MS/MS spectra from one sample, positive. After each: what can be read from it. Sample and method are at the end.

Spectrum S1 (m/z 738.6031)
strong (>30%): 369.3516 [C27H45+] 738.5999 [precursor]
medium (5-30%): 703.5630 335.2213 [C20H31O4+] 721.5757 [C47H77O5+ loss of NH3] 317.2107 [C20H29O3+] 685.5555 [C47H73O3+ loss of 2 H2O + NH3] 367.3354 [C27H43+]
Result: [M+NH4]+ of C47H76O5; a weak lead is CCCCCC(O)C=CC1C(O)CC(=O)C1CC=CCCCC(=O)OC1CCC2(C)C(=CCC3C2CCC2(C)C(C(C)CCCC(C)C)CCC32)C1 or something close to it. Likely class: Steroids and steroid derivatives. RT 442 s.
Ranked candidates for C47H76O5 [M+NH4]+: CCCCCC(O)C=CC1C(O)CC(=O)C1CC=CCCCC(=O)OC1CCC2(C)C(=CCC3C2CCC2(C)C(C(C)CCCC(C)C)CCC32)C1 0.30; other 0.70

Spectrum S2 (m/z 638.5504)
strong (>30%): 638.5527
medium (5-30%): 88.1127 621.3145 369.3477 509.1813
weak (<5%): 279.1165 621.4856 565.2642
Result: The ion is C42H72NO3+. RT 454 s.

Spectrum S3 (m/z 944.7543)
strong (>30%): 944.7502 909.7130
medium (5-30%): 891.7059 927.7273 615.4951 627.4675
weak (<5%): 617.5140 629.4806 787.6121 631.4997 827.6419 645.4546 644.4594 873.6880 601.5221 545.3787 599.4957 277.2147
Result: Ion formula probably C57H102NO9+. A better scan would help confirm this. RT 455 s.

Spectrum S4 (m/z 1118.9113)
strong (>30%): 369.3503 [C27H45+] 1118.9097 [precursor] 568.4769 551.4480
medium (5-30%): 183.1015 [C10H15O3+] 727.5773 575.5016
weak (<5%): 788.5895 743.5620 [C49H75O5+] 165.0940
Result: Ion formula probably C74H120NO6+. This ion alone may not settle the call. RT 455 s.

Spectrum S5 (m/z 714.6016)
strong (>30%): 369.3519 [C27H45+] 714.6016 [precursor]
medium (5-30%): 367.3347 [C27H43+] 679.5577
weak (<5%): 311.2198
Result: A weak lead: CE 18:2;O3, C45H76O5, [M+NH4]+. RT 457 s.

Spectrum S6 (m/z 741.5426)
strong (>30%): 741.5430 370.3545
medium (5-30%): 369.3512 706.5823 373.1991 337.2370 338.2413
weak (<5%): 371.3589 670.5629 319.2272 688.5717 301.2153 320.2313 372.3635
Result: The ion is C47H74NaO5+. This ion alone may not settle the call. RT 457 s.

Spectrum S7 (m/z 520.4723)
strong (>30%): 391.3207 [C25H43O3+] 447.3832 [C29H51O3+ loss of C4H11N] 520.4702 [precursor]
medium (5-30%): 149.0598 [C9H9O2+] 167.0706 [C9H11O3+] 503.4659 503.2939 107.0494 [C7H7O+] 163.1142 503.4215 133.0908
Result: [M+NH4]+ of C33H58O3; a weak lead is hexadecyl 3-(3,5-ditert-butyl-4-hydroxyphenyl)propanoate, CCCCCCCCCCCCCCCCOC(=O)CCc1cc(C(C)(C)C)c(O)c(C(C)(C)C)c1 or something close to it. Likely class: Fatty Acyls. RT 458 s.
Ranked candidates for C33H58O3 [M+NH4]+: hexadecyl 3-(3,5-ditert-butyl-4-hydroxyphenyl)propanoate, CCCCCCCCCCCCCCCCOC(=O)CCc1cc(C(C)(C)C)c(O)c(C(C)(C)C)c1 0.60; hexadecyl 3-(2,3-ditert-butyl-4-hydroxyphenyl)propanoate, CCCCCCCCCCCCCCCCOC(=O)CCc1ccc(O)c(C(C)(C)C)c1C(C)(C)C 0.07; other 0.33

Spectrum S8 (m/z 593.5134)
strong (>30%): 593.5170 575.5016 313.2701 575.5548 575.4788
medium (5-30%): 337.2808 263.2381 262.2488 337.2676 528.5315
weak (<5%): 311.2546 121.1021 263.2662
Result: Ion formula probably C37H69O5+. A better scan would help confirm this. RT 459 s.

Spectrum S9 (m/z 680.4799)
strong (>30%): 663.4521 [C42H64O4P+ loss of NH3] 607.3915 [C38H56O4P+ loss of C4H11N] 551.3287 [C34H48O4P+]
medium (5-30%): 495.2662 [C30H40O4P+] 680.4798 [precursor] 439.2043 [C26H32O4P+]
Result: [M+NH4]+ of C42H63O4P; probably Tris(2,4-di-tert-butylphenyl)phosphate, CC(C)(C)c1ccc(OP(=O)(Oc2ccc(C(C)(C)C)cc2C(C)(C)C)Oc2ccc(C(C)(C)C)cc2C(C)(C)C)c(C(C)(C)C)c1 or a near isomer. Likely class: Organic phosphoric acids and derivatives. RT 459 s.
Ranked candidates for C42H63O4P [M+NH4]+: Tris(2,4-di-tert-butylphenyl)phosphate, CC(C)(C)c1ccc(OP(=O)(Oc2ccc(C(C)(C)C)cc2C(C)(C)C)Oc2ccc(C(C)(C)C)cc2C(C)(C)C)c(C(C)(C)C)c1 0.36; tris(3,5-ditert-butylphenyl) phosphate, CC(C)(C)c1cc(OP(=O)(Oc2cc(C(C)(C)C)cc(C(C)(C)C)c2)Oc2cc(C(C)(C)C)cc(C(C)(C)C)c2)cc(C(C)(C)C)c1 0.04; other 0.60

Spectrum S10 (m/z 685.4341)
strong (>30%): 685.4332 [precursor]
medium (5-30%): 369.3533 [C27H45+] 383.3293
weak (<5%): 317.2039 667.5346 370.3547 683.2832 147.1179 [C11H15+] 301.2152 683.2255 683.1855 668.4698 650.5501
Result: Ion formula probably C42H63NaO4P+. This ion alone may not settle the call. RT 461 s.

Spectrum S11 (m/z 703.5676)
strong (>30%): 703.5668 [precursor] 369.3520 [C27H45+]
medium (5-30%): 685.5513 335.2220 [C20H31O4+] 317.2084 384.3350 370.3682 385.3434 184.0722
weak (<5%): 370.3510 383.3356 686.5579
Result: Ion formula probably C47H75O4+. Likely class: Steroids and steroid derivatives. A better scan would help confirm this. RT 462 s.

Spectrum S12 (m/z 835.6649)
strong (>30%): 835.6656 [precursor]
medium (5-30%): 776.5927 [C44H84NNaO6P+ loss of C3H9N] 652.5996
Result: [M+Na]+ of SM 42:2;O2, C47H93N2O6P. RT 463 s.

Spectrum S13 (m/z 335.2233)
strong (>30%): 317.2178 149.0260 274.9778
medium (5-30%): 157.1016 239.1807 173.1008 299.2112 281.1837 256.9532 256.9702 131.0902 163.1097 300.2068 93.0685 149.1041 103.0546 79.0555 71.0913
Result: Low-mass fragments fit 157.1016 C12H13+, 103.0546 C8H7+. RT 463 s.

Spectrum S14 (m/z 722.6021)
strong (>30%): 369.3513 [C27H45+] 367.3355 [C27H43+] 722.5959
medium (5-30%): 669.5574 687.5694 [C47H75O3+ loss of H2O + NH3] 370.3561 301.2166 [C20H29O2+]
weak (<5%): 705.5768 319.2256 [C20H31O3+] 371.3589
Result: Likely the lipid CE 20:4;O2 (C47H76O4, [M+NH4]+). RT 470 s.

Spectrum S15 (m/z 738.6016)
strong (>30%): 369.3524 [C27H45+] 738.6028 [precursor]
medium (5-30%): 335.2224 [C20H31O4+] 703.5647 [C47H75O4+ loss of H2O + NH3] 317.2117 [C20H29O3+]
Result: [M+NH4]+ of C47H76O5; a weak lead is CCCCCC(O)C=CC1C(O)CC(=O)C1CC=CCCCC(=O)OC1CCC2(C)C(=CCC3C2CCC2(C)C(C(C)CCCC(C)C)CCC32)C1 or something close to it. Likely class: Steroids and steroid derivatives. RT 470 s.
Ranked candidates for C47H76O5 [M+NH4]+: CCCCCC(O)C=CC1C(O)CC(=O)C1CC=CCCCC(=O)OC1CCC2(C)C(=CCC3C2CCC2(C)C(C(C)CCCC(C)C)CCC32)C1 0.30; other 0.70

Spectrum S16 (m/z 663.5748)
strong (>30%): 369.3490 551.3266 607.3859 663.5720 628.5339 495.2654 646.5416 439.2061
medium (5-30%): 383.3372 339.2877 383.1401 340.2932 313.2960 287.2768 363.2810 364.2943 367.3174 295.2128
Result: Ion formula probably C41H76NO5+. What was isolated is the M+1 isotope of that ion. RT 475 s.

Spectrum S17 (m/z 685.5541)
strong (>30%): 685.5519 [precursor] 369.3523 [C27H45+]
medium (5-30%): 317.2119 [C20H29O3+] 552.5038
weak (<5%): 147.1176 [C11H15+] 243.2107 [C18H27+] 412.3116
Result: Ion formula probably C47H73O3+. RT 475 s.
Ranked candidates: CCCCCC(O)C=CC1C(=O)C=CC1CC=CCCCC(=O)OC1CCC2(C)C(=CCC3C2CCC2(C)C(C(C)CCCC(C)C)CCC32)C1 as [M+H-H2O]+ 0.12; CCCCCC=CC=C1C(=O)C=CC1CC=CCCCC(=O)OC1CCC2(C)C(=CCC3C2CCC2(C)C(C(C)CCCC(C)C)CCC32)C1 as [M+H]+ (in silico) 0.05; CCCCCC(O)C=CC1C(O)CC(=O)C1CC=CCCCC(=O)OC1CCC2(C)C(=CCC3C2CCC2(C)C(C(C)CCCC(C)C)CCC32)C1 as [M+H-2H2O]+ 0.05; other 0.78

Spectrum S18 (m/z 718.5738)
strong (>30%): 718.5764 [precursor]
medium (5-30%): 700.5681 [C47H74NO3+ loss of H2O] 369.3521 [C27H45+]
weak (<5%): 332.2228 [C20H30NO3+] 315.1960 [C20H27O3+] 701.5532 [C47H73O4+ loss of NH3] 350.2310 683.5286 683.5485 215.1816 370.3555 682.5709 716.2561 367.3372 [C27H43+] 333.2063 [C20H29O4+]
Result: Ion formula probably C47H76NO4+. A better scan would help confirm this. RT 475 s.

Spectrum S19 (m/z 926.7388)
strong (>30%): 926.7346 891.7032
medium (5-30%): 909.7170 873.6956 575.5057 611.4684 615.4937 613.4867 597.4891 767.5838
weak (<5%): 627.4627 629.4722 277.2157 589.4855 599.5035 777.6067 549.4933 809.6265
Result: Precursor loses NH3 to 909.7170, H2O + NH3 to 891.7032. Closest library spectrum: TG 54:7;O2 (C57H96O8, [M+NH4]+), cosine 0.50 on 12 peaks; too weak to name it. RT 481 s.

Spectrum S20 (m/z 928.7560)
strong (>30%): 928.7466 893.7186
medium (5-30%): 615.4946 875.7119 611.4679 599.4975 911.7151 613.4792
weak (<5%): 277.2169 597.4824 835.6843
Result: Precursor loses H2O + NH3 to 893.7186. RT 481 s.

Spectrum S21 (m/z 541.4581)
strong (>30%): 369.3544 [C27H45+]
medium (5-30%): 370.3601 147.1228
Result: Ion formula probably C36H61O3+. A better scan would help confirm this. RT 482 s.
Ranked candidates for C36H60O3 [M+H]+: CC(C)CCCC(C)C1CCC2C3CC=C4CC(OC(=O)CCCCCCCC=O)CCC4(C)C3CCC12C 0.24; CC(=O)CCCCCCC(=O)OC1CCC2(C)C(=CCC3C2CCC2(C)C(C(C)CCCC(C)C)CCC32)C1 0.08; other 0.68

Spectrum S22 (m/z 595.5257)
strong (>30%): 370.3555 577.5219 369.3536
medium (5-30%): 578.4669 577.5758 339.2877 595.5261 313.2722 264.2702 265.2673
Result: Ion formula probably C37H71O5+. Some main peaks are unassigned, so the spectrum may be mixed. RT 482 s.

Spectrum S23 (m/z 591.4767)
strong (>30%): 369.3528 [C27H45+]
medium (5-30%): 591.4788 [precursor] 223.1345 [C13H19O3+]
Result: [M+H]+ of C40H62O3; a weak lead is Cc1ccc(OCCCCCC(=O)OC2CCC3(C)C(=CCC4C3CCC3(C)C(C(C)CCCC(C)C)CCC43)C2)cc1 or something close to it. Likely class: Steroids and steroid derivatives. RT 487 s.
Ranked candidates for C40H62O3 [M+H]+: Cc1ccc(OCCCCCC(=O)OC2CCC3(C)C(=CCC4C3CCC3(C)C(C(C)CCCC(C)C)CCC43)C2)cc1 0.23; CCCCCCOc1ccc(C(=O)OC2CCC3(C)C(=CCC4C3CCC3(C)C(C(C)CCCC(C)C)CCC43)C2)cc1 0.20; CCCCCCCCC1CCC2C3CC=C4CC(OC(=O)Oc5ccc(CCCCCC)cc5)CCC4(C)C3CCC12C 0.08; CCCCCCOc1ccccc1C(=O)OC1CCC2(C)C(=CCC3C2CCC2(C)C(C(C)CCCC(C)C)CCC32)C1 0.05; other 0.44

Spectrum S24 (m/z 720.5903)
strong (>30%): 369.3521 [C27H45+] 685.5552 [C47H73O3+ loss of H2O + NH3] 720.5861 [precursor]
medium (5-30%): 317.2117 [C20H29O3+] 703.5646 [C47H75O4+ loss of NH3] 535.4140 [C36H55O3+] 335.2213 [C20H31O4+]
Result: Tentatively CCCCCC(O)C=CC1C(=O)C=CC1CC=CCCCC(=O)OC1CCC2(C)C(=CCC3C2CCC2(C)C(C(C)CCCC(C)C)CCC32)C1 (C47H74O4, [M+NH4]+). Likely class: Steroids and steroid derivatives. RT 488 s.
Ranked candidates for C47H74O4 [M+NH4]+: CCCCCC(O)C=CC1C(=O)C=CC1CC=CCCCC(=O)OC1CCC2(C)C(=CCC3C2CCC2(C)C(C(C)CCCC(C)C)CCC32)C1 0.60; other 0.40

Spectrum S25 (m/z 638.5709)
strong (>30%): 603.5350 [C39H71O4+ loss of H2O + NH3]
medium (5-30%): 638.5703 [precursor] 339.2904 [C21H39O3+] 341.3057 [C21H41O3+] 337.2736 [C21H37O3+]
Result: C39H76NO5+; most likely C39H72O5 as [M+NH4]+. No structure assigned. Likely class: Glycerolipids. RT 490 s.

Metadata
Organism: Rattus norvegicus
Study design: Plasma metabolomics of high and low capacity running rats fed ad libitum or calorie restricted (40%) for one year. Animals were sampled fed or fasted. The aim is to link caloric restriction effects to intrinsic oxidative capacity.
This injection: material: plasma; feeding state: Fed; genotype: low capacity runner; treatment: caloric restriction 40%; time: 52 weeks of diet; method: reversed phase LC-QTOF
Title: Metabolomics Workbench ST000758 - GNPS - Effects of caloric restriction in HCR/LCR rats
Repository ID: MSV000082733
